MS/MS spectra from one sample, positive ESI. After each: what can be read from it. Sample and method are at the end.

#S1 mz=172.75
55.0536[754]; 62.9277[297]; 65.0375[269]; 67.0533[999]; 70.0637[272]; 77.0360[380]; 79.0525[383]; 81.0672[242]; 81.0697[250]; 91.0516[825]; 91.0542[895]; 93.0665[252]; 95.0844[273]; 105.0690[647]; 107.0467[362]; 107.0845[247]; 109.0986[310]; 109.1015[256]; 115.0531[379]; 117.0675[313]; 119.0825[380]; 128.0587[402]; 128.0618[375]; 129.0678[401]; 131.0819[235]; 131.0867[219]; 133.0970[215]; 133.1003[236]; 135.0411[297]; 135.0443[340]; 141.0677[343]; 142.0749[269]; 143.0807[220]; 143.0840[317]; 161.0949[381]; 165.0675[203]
No annotation. Retention 11.1 min.

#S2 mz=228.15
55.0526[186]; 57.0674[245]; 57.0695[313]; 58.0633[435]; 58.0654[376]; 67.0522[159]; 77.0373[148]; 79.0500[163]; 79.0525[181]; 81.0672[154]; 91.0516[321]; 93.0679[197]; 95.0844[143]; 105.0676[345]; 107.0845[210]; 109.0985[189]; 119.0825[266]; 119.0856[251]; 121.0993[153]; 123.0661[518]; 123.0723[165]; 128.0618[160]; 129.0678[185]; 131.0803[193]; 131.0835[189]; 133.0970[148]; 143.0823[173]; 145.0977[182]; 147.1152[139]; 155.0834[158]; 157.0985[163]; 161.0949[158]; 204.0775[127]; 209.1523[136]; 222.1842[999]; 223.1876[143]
Fragments with one fitting formula: 119.0856 C9H11+, 58.0654 C3H8N+, 57.0695 C4H9+. Retention 11.1 min.

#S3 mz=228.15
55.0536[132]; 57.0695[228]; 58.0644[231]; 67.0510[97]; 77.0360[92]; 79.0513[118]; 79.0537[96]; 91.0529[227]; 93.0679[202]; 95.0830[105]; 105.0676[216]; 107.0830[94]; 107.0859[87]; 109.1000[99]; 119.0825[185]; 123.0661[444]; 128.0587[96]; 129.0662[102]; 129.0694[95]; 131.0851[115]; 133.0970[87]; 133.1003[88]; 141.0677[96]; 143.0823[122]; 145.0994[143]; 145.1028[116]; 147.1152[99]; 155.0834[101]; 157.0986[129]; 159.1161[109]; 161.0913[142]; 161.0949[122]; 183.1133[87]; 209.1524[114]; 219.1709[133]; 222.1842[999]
Fragments with one fitting formula: 107.0859 C8H11+, 57.0695 C4H9+. Retention 11.1 min.

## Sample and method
Organism listed for the study: Water
Method: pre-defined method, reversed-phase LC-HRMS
Material: river water passive sampler extract
MassIVE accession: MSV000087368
